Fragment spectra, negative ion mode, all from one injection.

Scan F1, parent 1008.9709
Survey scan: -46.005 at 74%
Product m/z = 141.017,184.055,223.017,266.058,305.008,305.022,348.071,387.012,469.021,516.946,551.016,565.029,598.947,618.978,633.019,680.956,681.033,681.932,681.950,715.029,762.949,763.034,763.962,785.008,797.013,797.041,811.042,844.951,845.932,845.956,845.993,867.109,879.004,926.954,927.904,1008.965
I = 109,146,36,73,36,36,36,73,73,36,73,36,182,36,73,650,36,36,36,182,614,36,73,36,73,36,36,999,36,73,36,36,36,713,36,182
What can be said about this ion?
Likely salt cluster ion: C22H36O26PNa8K2-. A better scan would help confirm this. Estimated probability 0.88. Observed at 316 s.

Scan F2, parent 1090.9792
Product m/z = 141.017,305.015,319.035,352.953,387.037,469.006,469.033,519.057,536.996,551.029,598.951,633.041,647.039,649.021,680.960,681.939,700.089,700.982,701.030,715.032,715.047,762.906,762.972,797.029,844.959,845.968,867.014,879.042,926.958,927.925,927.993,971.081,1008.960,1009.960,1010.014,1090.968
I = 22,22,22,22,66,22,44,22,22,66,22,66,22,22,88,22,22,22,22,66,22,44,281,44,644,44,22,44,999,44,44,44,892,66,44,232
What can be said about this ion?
Likely salt cluster ion: C24H39O28PNa9K2-. A better scan would help confirm this. Estimated probability 0.86. Observed at 317 s.

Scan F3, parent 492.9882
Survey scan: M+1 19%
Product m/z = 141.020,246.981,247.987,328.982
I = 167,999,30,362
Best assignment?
Reads as inorganic or metal-containing ion. Estimated probability 0.80. Observed at 318 s.

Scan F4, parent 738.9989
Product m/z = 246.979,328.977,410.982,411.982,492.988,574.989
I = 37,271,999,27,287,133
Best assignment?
Likely salt cluster ion: C14H23N2O21Na8-. Estimated probability 0.92. Observed at 318 s.

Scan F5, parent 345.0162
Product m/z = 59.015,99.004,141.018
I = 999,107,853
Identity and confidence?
Likely salt cluster ion: C8H13O9Na4-. Estimated probability 0.91. Observed at 318 s.

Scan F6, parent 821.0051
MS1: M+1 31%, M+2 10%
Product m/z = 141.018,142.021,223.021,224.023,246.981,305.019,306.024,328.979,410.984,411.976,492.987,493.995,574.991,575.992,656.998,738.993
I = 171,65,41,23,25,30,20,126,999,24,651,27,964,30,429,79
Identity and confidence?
Likely salt cluster ion: C16H26N2O23Na9-. Estimated probability 0.86. Observed at 318 s.

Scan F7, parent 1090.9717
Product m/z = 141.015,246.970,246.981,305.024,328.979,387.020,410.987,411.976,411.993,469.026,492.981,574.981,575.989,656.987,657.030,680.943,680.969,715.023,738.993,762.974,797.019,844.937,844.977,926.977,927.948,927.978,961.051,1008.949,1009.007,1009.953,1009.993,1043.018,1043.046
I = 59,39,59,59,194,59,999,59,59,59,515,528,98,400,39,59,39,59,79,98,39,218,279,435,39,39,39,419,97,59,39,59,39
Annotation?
Likely salt cluster ion: C24H39O28PNa9K2-. A better scan would help confirm this. Estimated probability 0.88. The spectrum may be mixed. Observed at 318 s.

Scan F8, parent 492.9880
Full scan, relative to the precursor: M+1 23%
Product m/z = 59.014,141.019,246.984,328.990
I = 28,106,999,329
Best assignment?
Reads as inorganic or metal-containing ion. A better scan would help confirm this. Estimated probability 0.78. Observed at 319 s.

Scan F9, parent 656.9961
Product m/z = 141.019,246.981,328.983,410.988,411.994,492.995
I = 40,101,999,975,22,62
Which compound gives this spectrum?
Reads as inorganic or metal-containing ion. Estimated probability 0.80. Observed at 320 s.

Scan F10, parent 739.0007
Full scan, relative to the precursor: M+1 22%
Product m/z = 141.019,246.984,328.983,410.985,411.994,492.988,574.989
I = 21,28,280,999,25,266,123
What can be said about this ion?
Likely salt cluster ion: C14H23N2O21Na8-. Estimated probability 0.92. Observed at 320 s.

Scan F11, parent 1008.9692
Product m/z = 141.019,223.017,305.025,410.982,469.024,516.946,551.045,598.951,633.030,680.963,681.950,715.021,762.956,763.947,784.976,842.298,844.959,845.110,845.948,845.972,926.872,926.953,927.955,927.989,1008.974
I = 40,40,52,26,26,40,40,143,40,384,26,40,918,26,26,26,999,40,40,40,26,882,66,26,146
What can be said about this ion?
Likely salt cluster ion: C22H36O26PNa8K2-. A better scan would help confirm this. Estimated probability 0.88. Observed at 320 s.

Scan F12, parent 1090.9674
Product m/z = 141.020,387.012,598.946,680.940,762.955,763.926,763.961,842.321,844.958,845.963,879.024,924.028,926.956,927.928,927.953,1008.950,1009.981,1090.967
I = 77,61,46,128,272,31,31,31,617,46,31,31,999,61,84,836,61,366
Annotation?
Likely salt cluster ion: C24H39O28PNa9K2-. A better scan would help confirm this. Estimated probability 0.88. Observed at 321 s.

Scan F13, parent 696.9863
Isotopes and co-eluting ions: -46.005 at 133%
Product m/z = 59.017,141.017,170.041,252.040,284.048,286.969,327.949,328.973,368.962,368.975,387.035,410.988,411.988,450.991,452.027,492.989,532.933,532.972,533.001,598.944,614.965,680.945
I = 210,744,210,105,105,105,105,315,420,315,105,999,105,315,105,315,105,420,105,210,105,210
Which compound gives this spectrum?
Reads as inorganic or metal-containing ion. A better scan would help confirm this. Estimated probability 0.76. Observed at 322 s.

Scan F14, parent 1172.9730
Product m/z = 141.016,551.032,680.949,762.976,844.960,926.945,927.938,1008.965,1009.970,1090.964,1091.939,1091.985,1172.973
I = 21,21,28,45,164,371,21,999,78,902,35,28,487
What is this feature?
Likely salt cluster ion: C26H42O30PNa10K2-. Estimated probability 0.65. Observed at 323 s.

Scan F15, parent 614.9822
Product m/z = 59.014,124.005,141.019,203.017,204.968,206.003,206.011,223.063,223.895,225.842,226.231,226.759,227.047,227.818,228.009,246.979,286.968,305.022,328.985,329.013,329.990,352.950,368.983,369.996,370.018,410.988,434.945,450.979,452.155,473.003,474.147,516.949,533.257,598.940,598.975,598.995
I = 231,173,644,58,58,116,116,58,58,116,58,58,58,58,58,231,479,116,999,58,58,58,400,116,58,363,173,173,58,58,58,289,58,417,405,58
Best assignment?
Reads as inorganic or metal-containing ion. A better scan would help confirm this. Estimated probability 0.78. Observed at 324 s.

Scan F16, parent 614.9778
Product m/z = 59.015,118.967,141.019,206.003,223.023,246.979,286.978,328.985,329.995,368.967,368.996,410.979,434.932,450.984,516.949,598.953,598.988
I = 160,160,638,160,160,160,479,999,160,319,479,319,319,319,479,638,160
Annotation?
Reads as inorganic or metal-containing ion. Estimated probability 0.65. Observed at 326 s.

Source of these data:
Organism: Homo sapiens
Mass spectrometer: ABI Sciex 6600 TripleTOF
Preparation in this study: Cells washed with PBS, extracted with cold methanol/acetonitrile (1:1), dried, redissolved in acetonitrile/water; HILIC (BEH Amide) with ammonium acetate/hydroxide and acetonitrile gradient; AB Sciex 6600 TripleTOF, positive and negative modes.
Genotype: wild type
Strain: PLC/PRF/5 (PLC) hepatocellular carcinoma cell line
Material: Cultured cells
Sample: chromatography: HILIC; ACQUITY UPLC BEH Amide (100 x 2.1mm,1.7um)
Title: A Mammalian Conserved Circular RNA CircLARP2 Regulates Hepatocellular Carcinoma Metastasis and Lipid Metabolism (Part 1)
